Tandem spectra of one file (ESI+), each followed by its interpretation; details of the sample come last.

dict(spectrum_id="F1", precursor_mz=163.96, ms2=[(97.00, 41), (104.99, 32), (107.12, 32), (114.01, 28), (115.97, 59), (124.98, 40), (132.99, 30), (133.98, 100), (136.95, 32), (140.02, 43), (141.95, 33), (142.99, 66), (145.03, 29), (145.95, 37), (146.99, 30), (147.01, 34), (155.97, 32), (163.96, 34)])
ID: Likely inorganic or metal-containing ion. (p = 0.65). Retention 514 s.

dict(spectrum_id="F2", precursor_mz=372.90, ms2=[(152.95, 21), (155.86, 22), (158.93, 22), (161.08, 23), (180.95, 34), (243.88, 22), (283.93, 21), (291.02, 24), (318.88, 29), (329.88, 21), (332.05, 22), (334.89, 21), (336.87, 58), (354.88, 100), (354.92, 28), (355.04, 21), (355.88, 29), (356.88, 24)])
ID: Likely inorganic or metal-containing ion. (p = 0.65). Retention 562 s.

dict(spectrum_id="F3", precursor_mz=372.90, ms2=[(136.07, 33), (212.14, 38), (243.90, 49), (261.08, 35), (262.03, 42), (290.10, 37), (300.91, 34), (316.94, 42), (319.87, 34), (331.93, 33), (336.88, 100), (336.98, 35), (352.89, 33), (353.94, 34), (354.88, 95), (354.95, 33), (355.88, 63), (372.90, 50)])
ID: Likely inorganic or metal-containing ion. (p = 0.65). Retention 586 s.

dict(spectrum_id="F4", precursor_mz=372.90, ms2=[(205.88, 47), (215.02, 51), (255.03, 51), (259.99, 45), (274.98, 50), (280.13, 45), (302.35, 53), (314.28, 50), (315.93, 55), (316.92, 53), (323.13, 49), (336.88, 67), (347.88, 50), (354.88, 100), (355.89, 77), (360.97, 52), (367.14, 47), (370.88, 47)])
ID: Likely inorganic or metal-containing ion. (p = 0.65). Retention 620 s.

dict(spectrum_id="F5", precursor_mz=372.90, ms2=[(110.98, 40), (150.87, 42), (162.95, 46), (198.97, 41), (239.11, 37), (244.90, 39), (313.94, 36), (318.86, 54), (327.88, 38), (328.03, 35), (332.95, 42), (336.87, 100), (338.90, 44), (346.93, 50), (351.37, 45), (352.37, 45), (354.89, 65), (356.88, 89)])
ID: Likely inorganic or metal-containing ion. (p = 0.65). Retention 632 s.

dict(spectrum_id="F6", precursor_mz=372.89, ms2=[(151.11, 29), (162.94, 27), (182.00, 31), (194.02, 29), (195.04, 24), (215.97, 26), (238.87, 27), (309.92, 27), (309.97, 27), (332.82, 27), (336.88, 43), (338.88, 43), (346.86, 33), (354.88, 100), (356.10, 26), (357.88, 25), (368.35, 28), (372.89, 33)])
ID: Likely inorganic or metal-containing ion. (p = 0.65). Retention 633 s.

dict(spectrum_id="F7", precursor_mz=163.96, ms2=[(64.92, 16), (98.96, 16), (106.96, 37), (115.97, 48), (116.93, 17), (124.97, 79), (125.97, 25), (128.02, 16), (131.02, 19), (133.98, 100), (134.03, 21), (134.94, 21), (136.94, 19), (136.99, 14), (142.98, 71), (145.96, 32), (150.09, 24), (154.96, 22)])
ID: Likely inorganic or metal-containing ion. (p = 0.80). Retention 676 s.

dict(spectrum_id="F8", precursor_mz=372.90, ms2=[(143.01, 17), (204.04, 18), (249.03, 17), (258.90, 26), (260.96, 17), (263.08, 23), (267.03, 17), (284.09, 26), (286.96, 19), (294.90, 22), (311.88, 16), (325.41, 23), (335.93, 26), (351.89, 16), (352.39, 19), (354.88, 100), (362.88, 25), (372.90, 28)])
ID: Likely inorganic or metal-containing ion. (p = 0.65). Retention 718 s.

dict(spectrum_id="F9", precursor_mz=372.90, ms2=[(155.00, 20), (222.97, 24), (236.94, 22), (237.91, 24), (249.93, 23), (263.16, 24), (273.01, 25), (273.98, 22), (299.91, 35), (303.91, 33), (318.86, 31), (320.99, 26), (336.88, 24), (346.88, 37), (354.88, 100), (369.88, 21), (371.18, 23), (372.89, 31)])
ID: Likely inorganic or metal-containing ion. (p = 0.65). Retention 719 s.

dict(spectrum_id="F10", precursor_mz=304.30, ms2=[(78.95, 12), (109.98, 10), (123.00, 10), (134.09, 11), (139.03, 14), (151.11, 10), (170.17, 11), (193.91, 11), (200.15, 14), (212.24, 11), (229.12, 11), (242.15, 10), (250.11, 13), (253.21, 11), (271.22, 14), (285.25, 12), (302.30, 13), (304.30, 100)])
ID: Best ion formula, uncertain: C21H38N+. This scan alone may not settle the call. Retention 2387 s.

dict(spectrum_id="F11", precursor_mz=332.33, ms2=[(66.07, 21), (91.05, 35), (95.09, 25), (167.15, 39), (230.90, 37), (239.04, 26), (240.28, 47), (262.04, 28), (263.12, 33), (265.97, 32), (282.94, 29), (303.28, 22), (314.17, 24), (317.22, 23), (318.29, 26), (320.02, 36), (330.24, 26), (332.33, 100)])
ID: Composition C23H42N+; not identified further. This scan alone may not settle the call. Retention 2595 s.

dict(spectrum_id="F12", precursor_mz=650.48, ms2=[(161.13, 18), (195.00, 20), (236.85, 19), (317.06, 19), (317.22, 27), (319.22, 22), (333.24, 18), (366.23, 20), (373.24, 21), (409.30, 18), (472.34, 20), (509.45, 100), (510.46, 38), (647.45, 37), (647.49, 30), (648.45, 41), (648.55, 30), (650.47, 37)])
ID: Tentatively the lipid PE 29:0 (C34H68NO8P, [M+H]+). Retention 2623 s.

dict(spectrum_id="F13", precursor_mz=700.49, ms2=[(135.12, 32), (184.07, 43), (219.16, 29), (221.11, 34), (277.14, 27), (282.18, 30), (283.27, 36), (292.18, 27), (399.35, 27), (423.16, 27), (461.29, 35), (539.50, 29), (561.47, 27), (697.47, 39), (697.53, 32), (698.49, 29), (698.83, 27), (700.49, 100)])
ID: Tentatively the lipid PC 30:3 (C38H71NO8P, [M]+). (p = 0.57). Retention 2629 s.

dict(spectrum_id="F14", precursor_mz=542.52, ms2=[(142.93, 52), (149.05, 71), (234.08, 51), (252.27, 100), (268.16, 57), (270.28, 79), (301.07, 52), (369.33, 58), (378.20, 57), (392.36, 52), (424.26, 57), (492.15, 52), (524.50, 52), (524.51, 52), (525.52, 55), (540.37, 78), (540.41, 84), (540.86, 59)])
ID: Best ion formula, uncertain: C33H68NO4+. Retention 2680 s.

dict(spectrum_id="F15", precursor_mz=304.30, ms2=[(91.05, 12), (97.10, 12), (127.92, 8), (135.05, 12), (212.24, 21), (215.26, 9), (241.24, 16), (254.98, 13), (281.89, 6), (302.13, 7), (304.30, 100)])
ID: [M]+ of C21H38N; a weak lead is Benzododecinium, CCCCCCCCCCCC[N+](C)(C)Cc1ccccc1 or something close to it. Retention 2769 s.

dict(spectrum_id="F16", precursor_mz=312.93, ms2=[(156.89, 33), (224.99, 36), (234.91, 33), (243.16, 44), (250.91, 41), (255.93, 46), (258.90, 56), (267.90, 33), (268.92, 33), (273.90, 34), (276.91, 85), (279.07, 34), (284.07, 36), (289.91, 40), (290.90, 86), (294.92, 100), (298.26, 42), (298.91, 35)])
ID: Likely inorganic or metal-containing ion. (p = 0.65). Retention 2917 s.

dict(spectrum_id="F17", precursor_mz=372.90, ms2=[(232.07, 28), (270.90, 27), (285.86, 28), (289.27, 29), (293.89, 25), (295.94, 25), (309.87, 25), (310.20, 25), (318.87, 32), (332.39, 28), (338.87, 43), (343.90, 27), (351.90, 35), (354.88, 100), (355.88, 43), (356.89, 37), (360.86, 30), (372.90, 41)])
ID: Likely inorganic or metal-containing ion. (p = 0.65). Retention 2948 s.

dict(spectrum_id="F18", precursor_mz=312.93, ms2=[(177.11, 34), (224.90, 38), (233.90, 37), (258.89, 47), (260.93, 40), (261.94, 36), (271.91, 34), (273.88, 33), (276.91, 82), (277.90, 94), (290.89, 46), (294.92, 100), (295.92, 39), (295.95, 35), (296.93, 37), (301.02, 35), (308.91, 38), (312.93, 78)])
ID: Likely inorganic or metal-containing ion. (p = 0.65). Retention 2954 s.

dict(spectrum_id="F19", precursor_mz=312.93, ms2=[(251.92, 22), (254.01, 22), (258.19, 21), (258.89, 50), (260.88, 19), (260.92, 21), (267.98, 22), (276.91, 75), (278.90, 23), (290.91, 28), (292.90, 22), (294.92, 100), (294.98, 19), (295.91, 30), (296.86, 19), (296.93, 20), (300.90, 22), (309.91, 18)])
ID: Likely inorganic or metal-containing ion. (p = 0.65). Retention 2955 s.

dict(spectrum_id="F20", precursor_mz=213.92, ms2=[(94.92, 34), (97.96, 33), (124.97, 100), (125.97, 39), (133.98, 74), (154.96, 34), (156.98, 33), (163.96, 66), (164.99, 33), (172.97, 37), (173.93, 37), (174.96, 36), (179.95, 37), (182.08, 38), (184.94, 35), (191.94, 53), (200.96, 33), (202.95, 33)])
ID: Likely inorganic or metal-containing ion. (p = 0.65). Retention 2961 s.

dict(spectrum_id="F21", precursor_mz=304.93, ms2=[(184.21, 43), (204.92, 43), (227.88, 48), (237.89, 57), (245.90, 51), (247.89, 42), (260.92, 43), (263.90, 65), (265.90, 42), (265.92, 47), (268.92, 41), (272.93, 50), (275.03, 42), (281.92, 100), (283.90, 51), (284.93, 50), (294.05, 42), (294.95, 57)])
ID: Likely inorganic or metal-containing ion. (p = 0.65). Retention 2961 s.

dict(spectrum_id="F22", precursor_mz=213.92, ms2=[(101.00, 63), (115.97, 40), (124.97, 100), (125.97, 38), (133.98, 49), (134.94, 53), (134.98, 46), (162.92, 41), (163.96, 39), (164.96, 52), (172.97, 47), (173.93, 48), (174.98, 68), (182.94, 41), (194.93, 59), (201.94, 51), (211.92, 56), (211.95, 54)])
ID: Likely inorganic or metal-containing ion. (p = 0.65). Retention 2973 s.

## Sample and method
Source: Mus musculus
Instrument: maXis
Study design: Mass spectrometry of mouse samples from a maternal immune stimulation model of autism. Samples cover feces, intestine, cecum, brain and serum, plus plant feed and control runs.
Sample: material: feces
Project: Autism MIA mouse model 20140808
Keywords: proteomics
Repository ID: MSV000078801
